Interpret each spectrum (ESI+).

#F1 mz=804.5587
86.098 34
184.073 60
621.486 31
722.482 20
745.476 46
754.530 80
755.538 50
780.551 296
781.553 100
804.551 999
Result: Ion formula probably C46H79NO8P+. RT 6.3 min.

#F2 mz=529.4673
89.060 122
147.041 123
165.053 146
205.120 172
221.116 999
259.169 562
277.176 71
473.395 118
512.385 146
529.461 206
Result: Tentatively CCCCCCCCCCCCCCCCCCOC(=O)C=Cc1cc(C(C)(C)C)c(O)c(C(C)(C)C)c1 or a related isomer (C35H60O3, [M+H]+). Estimated probability 0.63. RT 7.1 min.
Annotated peaks: 165.053 C9H9O3+; 221.116 C13H17O3+; 259.169 C17H23O2+; 473.395 C31H53O3+ loss of C4H8; 529.461 C35H61O3+ (precursor)
Possible structures for C35H60O3 [M+H]+ (probability): 0.63 CCCCCCCCCCCCCCCCCCOC(=O)C=Cc1cc(C(C)(C)C)c(O)c(C(C)(C)C)c1; 0.37 not listed

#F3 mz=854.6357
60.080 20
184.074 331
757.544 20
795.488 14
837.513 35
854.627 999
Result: Probably PC 40:4;O, C48H88NO9P, as [M+H]+. Estimated probability 0.72. RT 6.5 min.
Annotated peaks: 60.080 C3H10N+; 184.074 C5H15NO4P+; 854.627 C48H89NO9P+ (precursor)

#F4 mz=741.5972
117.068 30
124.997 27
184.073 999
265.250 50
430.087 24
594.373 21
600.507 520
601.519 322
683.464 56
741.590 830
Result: Ion formula probably C42H82N2O6P+. Estimated probability 0.78. RT 6.4 min.
Annotated peaks: 184.073 C5H15NO4P+; 741.590 C42H82N2O6P+ (precursor)

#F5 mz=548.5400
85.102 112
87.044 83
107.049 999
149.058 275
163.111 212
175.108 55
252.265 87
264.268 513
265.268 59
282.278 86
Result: Low-mass fragments fit 87.044 C4H7O2+, 85.102 C6H13+. RT 6.8 min.

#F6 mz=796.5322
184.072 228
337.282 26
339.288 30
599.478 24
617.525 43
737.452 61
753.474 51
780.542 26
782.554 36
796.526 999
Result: A weak lead: PC 34:2, C42H80NO8P, [M+K]+. This ion alone may not settle the call. Estimated probability 0.52. RT 6.3 min.
Annotated peaks: 184.072 C9H12O4+•; 339.288 C21H39O3+; 737.452 C39H71KO8P+ loss of C3H9N; 753.474 C39H73KNO8P+•; 796.526 C42H80KNO8P+ (precursor)

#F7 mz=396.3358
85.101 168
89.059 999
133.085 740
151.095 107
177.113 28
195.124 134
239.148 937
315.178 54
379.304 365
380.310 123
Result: Tentatively 2-[2-[2-[2-(2-decoxyethoxy)ethoxy]ethoxy]ethoxy]ethanol, CCCCCCCCCCOCCOCCOCCOCCOCCO or a related isomer (C20H42O6, [M+NH4]+). Likely class: Organooxygen compounds. Estimated probability 0.53. RT 6.7 min.
Annotated peaks: 85.101 C6H13+; 89.059 C4H9O2+; 133.085 C6H13O3+; 239.148 C10H23O6+; 379.304 C20H43O6+ loss of NH3
Possible structures for C20H42O6 [M+NH4]+ (probability): 0.34 2-[2-[2-[2-(2-decoxyethoxy)ethoxy]ethoxy]ethoxy]ethanol, CCCCCCCCCCOCCOCCOCCOCCOCCO; 0.06 CCCCC(C)CCCCOCCOCCOCCOCCOCCO; 0.04 CCCCCC(CCC)COCCOCCOCCOCCOCCO; 0.56 not listed

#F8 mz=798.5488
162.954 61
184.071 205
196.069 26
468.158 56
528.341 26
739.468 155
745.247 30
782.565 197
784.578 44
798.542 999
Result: Composition C42H82KNO8P+; not identified further. A better scan would help confirm this. RT 6.5 min.

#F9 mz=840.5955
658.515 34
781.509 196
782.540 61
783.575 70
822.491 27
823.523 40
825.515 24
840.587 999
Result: A weak lead: PC O-40:7, C48H84NO7P, [M+Na]+. This ion alone may not settle the call. Estimated probability 0.66. RT 6.4 min.
Annotated peaks: 781.509 C45H75NaO7P+ loss of C3H9N; 782.540 C45H78NNaO6P+ loss of C3H6O; 840.587 C48H84NNaO7P+ (precursor)

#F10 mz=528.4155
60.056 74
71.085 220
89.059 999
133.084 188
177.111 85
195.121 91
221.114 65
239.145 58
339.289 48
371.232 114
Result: Tentatively CCCCCCCCCCOCCOCCOCCOCCOCCOCCOCCOCCO or a related isomer (C26H54O9, [M+NH4]+). Likely class: Organooxygen compounds. Estimated probability 0.67. RT 6.8 min.
Annotated peaks: 71.085 C5H11+; 89.059 C4H9O2+; 177.111 C8H17O4+; 195.121 C8H19O5+
Possible structures for C26H54O9 [M+NH4]+ (probability): 0.67 CCCCCCCCCCOCCOCCOCCOCCOCCOCCOCCOCCO; 0.33 not listed

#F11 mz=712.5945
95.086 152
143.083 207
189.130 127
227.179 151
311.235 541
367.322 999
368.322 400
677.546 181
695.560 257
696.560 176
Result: Ion formula probably C45H78NO5+. RT 6.9 min.
Annotated peaks: 95.086 C7H11+; 227.179 C17H23+; 311.235 C22H31O+; 367.322 C23H43O3+; 677.546 C45H73O4+ loss of H2O + NH3; 695.560 C45H75O5+ loss of NH3; 696.560 C44H74NO5+ loss of CH4

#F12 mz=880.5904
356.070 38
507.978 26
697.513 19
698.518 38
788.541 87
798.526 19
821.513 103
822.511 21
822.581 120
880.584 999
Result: Ion formula probably C50H84NNaO8P+. Estimated probability 0.52. RT 6.3 min.
Annotated peaks: 821.513 C47H75NaO8P+ loss of C3H9N; 822.511 C47H76NaO8P+•; 880.584 C50H84NNaO8P+ (precursor)

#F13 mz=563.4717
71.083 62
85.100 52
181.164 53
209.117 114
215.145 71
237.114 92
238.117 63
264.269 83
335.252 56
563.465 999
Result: Ion formula probably C33H64NaO5+. This ion alone may not settle the call. RT 6.7 min.

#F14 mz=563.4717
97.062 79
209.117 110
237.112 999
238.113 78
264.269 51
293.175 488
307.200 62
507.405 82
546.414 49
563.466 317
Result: Likely formula C35H62O5 ([M+H]+, ion C35H63O5+). A better scan would help confirm this. Estimated probability 0.90. RT 6.5 min.
Annotated peaks: 209.117 C12H17O3+; 237.112 C13H17O4+; 293.175 C17H25O4+; 507.405 C31H55O5+ loss of C4H8; 563.466 C35H63O5+ (precursor)

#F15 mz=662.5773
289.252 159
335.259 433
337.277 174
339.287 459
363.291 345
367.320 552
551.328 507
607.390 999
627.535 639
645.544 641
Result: Composition C41H76NO5+; not identified further. Likely class: Glycerolipids. Estimated probability 0.99. RT 6.9 min.
Annotated peaks: 289.252 C20H33O+; 335.259 C21H35O3+; 337.277 C24H35N+•; 339.287 C21H39O3+; 367.320 C23H43O3+; 627.535 C41H71O4+ loss of H2O + NH3; 645.544 C41H73O5+ loss of NH3

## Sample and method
Instrument: 6560 Q-TOF LC/MS
Study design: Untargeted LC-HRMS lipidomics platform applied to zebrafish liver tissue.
Preparation in this study: Lipid extraction of zebrafish liver; LC-MS/MS on an Agilent 6560 ion mobility Q-TOF, MS2 acquisition of pooled QC samples.
Run type: pooled QC
Study: Lipidomics of zebrafish liver tissues
Accession: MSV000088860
